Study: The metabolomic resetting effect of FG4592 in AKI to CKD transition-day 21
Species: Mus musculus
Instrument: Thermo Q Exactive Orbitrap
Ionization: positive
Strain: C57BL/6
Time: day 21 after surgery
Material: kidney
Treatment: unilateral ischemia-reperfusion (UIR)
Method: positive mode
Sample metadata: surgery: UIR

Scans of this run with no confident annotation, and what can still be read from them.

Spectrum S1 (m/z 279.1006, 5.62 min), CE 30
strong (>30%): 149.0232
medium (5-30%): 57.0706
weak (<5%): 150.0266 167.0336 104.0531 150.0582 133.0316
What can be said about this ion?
[M+H]+ of C10H18N2O5S; a weak lead is gamma-Glutamylmethionine, CSCCC(NC(=O)CCC(N)C(=O)O)C(=O)O or something close to it. The call may need more than this one scan. The spectrum may be mixed.
Peak formulas, by exact mass: 57.0706 C4H9+ | 149.0232 C8H5O3+
Structure candidates for C10H18N2O5S [M+H]+, most likely first: gamma-Glutamylmethionine, CSCCC(NC(=O)CCC(N)C(=O)O)C(=O)O 35% | none of these 65%

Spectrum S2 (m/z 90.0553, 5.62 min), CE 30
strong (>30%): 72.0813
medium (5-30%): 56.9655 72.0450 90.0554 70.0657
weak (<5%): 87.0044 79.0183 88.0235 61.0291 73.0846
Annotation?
Ion C3H8NO2+, likely [M+H]+ of C3H7NO2; structure open. Some main peaks are unassigned, so the spectrum may be mixed. The spectrum may be mixed.

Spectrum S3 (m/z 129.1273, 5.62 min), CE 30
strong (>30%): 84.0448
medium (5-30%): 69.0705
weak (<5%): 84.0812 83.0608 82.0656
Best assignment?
Tentative composition C8H17O+. This ion alone may not settle the call. Some main peaks are unassigned, so the spectrum may be mixed. The spectrum may be mixed.

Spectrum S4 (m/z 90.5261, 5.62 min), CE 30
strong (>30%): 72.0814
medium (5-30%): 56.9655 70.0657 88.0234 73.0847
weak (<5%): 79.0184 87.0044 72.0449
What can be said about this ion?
Unknown. The spectrum may be mixed.

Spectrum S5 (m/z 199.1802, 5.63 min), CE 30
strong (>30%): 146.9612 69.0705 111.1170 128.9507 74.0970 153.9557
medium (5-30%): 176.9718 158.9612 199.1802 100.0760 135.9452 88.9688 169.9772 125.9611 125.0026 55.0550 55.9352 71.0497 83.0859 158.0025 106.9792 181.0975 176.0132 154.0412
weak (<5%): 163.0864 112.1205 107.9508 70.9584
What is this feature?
Tentative composition C11H23N2O+. Some main peaks are unassigned, so the spectrum may be mixed. The spectrum may be mixed.

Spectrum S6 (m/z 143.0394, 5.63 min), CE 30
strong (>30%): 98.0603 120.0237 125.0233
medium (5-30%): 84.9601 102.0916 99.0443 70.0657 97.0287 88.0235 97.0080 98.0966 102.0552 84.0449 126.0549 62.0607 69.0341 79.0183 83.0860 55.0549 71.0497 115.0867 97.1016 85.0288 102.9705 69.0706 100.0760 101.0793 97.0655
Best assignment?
Small ions: 98.0603 C5H8NO+, 97.0655 C6H9O+, 84.0449 C4H6NO+, 71.0497 C4H7O+, 70.0657 C4H8N+, 69.0706 C5H9+, 69.0341 C4H5O+. The spectrum may be mixed.

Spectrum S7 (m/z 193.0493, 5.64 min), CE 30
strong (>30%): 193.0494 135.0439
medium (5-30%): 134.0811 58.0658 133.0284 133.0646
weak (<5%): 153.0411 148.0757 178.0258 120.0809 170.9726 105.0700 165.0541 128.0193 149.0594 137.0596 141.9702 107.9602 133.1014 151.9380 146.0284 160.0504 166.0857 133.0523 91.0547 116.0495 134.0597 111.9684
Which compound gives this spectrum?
Ion C10H9O4+, likely [M+H]+ of C10H8O4; structure open.
Peak formulas, by exact mass: 105.0700 C8H9+ | 133.0284 C8H5O2+ | 135.0439 C8H7O2+ | 149.0594 C9H9O2+ | 165.0541 C9H9O3+ | 193.0494 precursor

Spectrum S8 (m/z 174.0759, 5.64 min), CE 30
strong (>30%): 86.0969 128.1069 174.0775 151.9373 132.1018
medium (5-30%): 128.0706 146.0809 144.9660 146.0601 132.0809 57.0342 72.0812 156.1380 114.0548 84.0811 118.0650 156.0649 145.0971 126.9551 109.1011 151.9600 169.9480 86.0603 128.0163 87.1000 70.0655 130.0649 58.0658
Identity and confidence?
Composition C7H12NO4+; not identified further. The spectrum may be mixed.
